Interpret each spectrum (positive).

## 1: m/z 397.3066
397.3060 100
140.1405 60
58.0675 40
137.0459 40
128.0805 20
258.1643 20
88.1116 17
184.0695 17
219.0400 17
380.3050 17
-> Best ion formula, uncertain: C22H41N2O4+.

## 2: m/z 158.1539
58.0642 100 C3H8N+
57.0691 15 C4H9+
98.9739 13
85.0652 11 C5H9O+ (loss of C4H11N)
81.0703 9 C6H9+ (loss of C3H11NO)
158.1555 4 C9H20NO+ (precursor)
-> [M+H]+ of C9H19NO, probably 2,2,6,6-Tetramethyl-4-piperidinol, CC1(C)CC(O)CC(C)(C)N1.
Chance of each structure for C9H19NO [M+H]+: 0.74 2,2,6,6-Tetramethyl-4-piperidinol, CC1(C)CC(O)CC(C)(C)N1; 0.26 none of these

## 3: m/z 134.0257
88.0208 100 C3H6NS+ (loss of CH2O2)
58.9935 45 C2H3S+ (loss of C2H5NO2)
42.0322 18 C2H4N+ (loss of C2H4O2S)
64.9255 18
86.9894 9 C3H3OS+ (loss of CH5NO)
46.0365 8
-> [M+H]+ of C4H7NO2S, probably Thiazolidine-4-carboxylic acid, O=C(O)C1CSCN1. Class: Carboxylic acids and derivatives.
Chance of each structure for C4H7NO2S [M+H]+: 0.78 Thiazolidine-4-carboxylic acid, O=C(O)C1CSCN1; 0.22 none of these

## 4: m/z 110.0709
68.0477 100 C4H6N+ (loss of CH2N2)
41.0378 65 C3H5+ (loss of C2H3N3)
67.0402 65
56.0480 32 C3H6N+ (loss of C2H2N2)
66.0333 32 C4H4N+ (loss of CH4N2)
83.0577 32
95.0353 32
-> Likely formula C5H7N3 ([M+H]+, ion C5H8N3+).
Chance of each structure for C5H7N3 [M+H]+: 0.11 7,7a-dihydro-3H-pyrrolo[1,2-b][1,2,4]triazole, C1=CN2NC=NC2C1; 0.89 none of these

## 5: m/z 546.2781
207.9969 100 C3H8NNaO6P+
339.2877 28
337.2728 11
361.2744 9
120.9622 7
459.2354 5
516.2492 5
157.1005 4
209.9984 4
252.0099 4
361.2505 4
441.2263 4
-> Likely formula C24H46NO9P ([M+Na]+, ion C24H46NNaO9P+). Class: Glycerophospholipids.

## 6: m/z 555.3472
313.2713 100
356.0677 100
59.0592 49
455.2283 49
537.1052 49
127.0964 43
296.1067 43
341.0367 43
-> Best ion formula, uncertain: C26H53NO9P+. What was isolated is the M+1 isotope of that ion.

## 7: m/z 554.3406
369.3300 100
369.3434 60
106.0487 40 C3H8NO3+
155.0107 20
295.2952 20
98.0567 17
283.1771 17
346.0693 17
424.8712 17
-> Likely the lipid LPS 20:0 (C26H52NO9P, [M+H]+).

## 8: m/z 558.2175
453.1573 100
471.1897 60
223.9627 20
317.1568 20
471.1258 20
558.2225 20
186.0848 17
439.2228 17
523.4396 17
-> Best ion formula, uncertain: C24H42KNO9P+. This ion alone may not settle the call.

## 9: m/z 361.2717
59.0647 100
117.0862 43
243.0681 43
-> The ion is C21H38NaO3+. This ion alone may not settle the call. Much of the strong signal is not assigned to this ion.

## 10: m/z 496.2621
311.2515 100
133.0862 11 C6H13O3+
109.1022 6 C8H13+
-> Best ion formula, uncertain: C22H43NO9P+. A better scan would help confirm this.

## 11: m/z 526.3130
341.2961 100
155.0102 45 C3H8O5P+
106.0514 18 C3H8NO3+
88.0379 17 C3H6NO2+
421.2744 16
116.0684 10
89.0595 6 C4H9O2+
354.3022 6 C21H40NO3+
136.0624 4
267.2606 4
327.2201 4
339.2804 4
-> Likely the lipid LPS 18:0 (C24H48NO9P, [M+H]+).

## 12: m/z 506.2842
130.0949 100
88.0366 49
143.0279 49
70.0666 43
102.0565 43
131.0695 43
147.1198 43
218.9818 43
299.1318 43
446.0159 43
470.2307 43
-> The ion is C24H45NO8P+. This ion alone may not settle the call. Much of the strong signal is not assigned to this ion.

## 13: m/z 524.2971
339.2880 100 C21H39O3+
88.0392 21 C3H6NO2+
265.2554 18
106.0499 15 C3H8NO3+
155.0102 14 C3H8O5P+
352.2798 8
-> Tentatively the lipid LPS 18:1 (C24H46NO9P, [M+H]+).

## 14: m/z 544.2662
359.2513 100
106.0484 86 C3H8NO3+
88.0392 37 C3H6NO2+
201.1618 32 C15H21+
155.0102 14 C3H8O5P+
267.2077 14
285.2166 14
95.0873 10
98.9823 10 H4O4P+
131.0904 10
135.1166 10 C10H15+
173.0161 10
175.1463 10 C13H19+
185.1367 10
207.9971 10
544.2617 10 C26H43NO9P+ (precursor)
70.0291 7 C3H4NO+
81.0691 7 C6H9+
119.0875 7
147.1147 7 C11H15+
155.0067 7
161.1348 7
-> Likely the lipid LPS 20:5 (C26H42NO9P, [M+H]+).

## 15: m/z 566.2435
479.2191 100
566.2477 71 C26H42NNaO9P+ (precursor)
461.1979 52
207.9890 26
381.2328 13
479.1607 13
548.2285 13
354.9572 11
457.2301 11
534.2194 11 C25H38NNaO8P+ (loss of CH4O)
-> Tentatively the lipid LPS 20:5 (C26H42NO9P, [M+Na]+). This ion alone may not settle the call.

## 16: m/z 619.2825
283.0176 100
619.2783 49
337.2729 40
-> Tentatively the lipid LPI 18:2 (C27H49O12P, [M+Na]+). This ion alone may not settle the call.

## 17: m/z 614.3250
337.2705 100 C21H37O3+
-> Best ion formula, uncertain: C27H53NO12P+. This ion alone may not settle the call.

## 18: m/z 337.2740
95.0846 100 C7H11+
81.0703 75 C6H9+
67.0551 62 C5H7+
69.0698 55 C5H9+
59.0614 37
91.0535 18 C7H7+
55.0537 18 C4H7+
109.0992 17 C8H13+
57.0341 17 C3H5O+
119.0860 15 C9H11+
83.0845 14 C6H11+
107.0852 12 C8H11+
93.0751 8
97.1018 8 C7H13+
105.0698 8 C8H9+
123.1209 8
135.1183 8 C10H15+
41.0396 6 C3H5+
133.1040 6
65.0386 4
71.0493 4
111.0817 4
-> Tentatively the lipid MG 18:2 (C21H38O4, [M+H-H2O]+).

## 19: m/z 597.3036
337.2729 100 C21H37O3+
-> Likely the lipid LPI 18:2 (C27H49O12P, [M+H]+).

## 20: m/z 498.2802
313.2740 100 C19H37O3+
88.0405 14 C3H6NO2+
155.0119 14
453.3540 14
59.0582 10
106.0499 10 C3H8NO3+
43.0625 5
97.1114 5
453.3152 5
139.1475 4 C10H19+
293.9721 4
381.9451 4
416.3225 4
-> Likely the lipid LPS 16:0 (C22H44NO9P, [M+H]+).

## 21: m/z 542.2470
455.2193 100
207.9929 34
437.2166 28
335.2485 21
437.1902 21
542.2473 21 C24H42NNaO9P+ (precursor)
110.0153 7
375.2308 7
437.1667 7
46.0650 6 C2H8N+
181.1634 6
199.1494 6 C15H19+
313.9221 6
496.2563 6
-> Tentatively the lipid LPS 18:3 (C24H42NO9P, [M+Na]+). This ion alone may not settle the call.

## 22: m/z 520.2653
335.2610 100 C21H35O3+
88.0404 25 C3H6NO2+
106.0482 17 C3H8NO3+
261.2199 15 C18H29O+
243.2097 10 C18H27+
348.2521 6 C21H34NO3+
155.0064 5
81.0702 5 C6H9+
173.0213 4
60.0464 3
135.1164 3
-> Tentatively the lipid LPS 18:3 (C24H42NO9P, [M+H]+).
